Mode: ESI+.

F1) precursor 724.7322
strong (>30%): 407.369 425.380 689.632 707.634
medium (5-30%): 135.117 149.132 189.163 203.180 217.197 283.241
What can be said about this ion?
Fragments with one fitting formula: 149.132 C11H17+, 135.117 C10H15+. No confident formula. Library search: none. It comes off at 9.3 min.

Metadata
Sample origin: Homo sapiens
Material: cultured liver cells
Strain: HepG2
Method: positive mode QTOF
Data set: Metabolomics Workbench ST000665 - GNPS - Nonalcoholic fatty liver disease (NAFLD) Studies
Tags: Metabolomics Workbench, ST000665, MS analysis
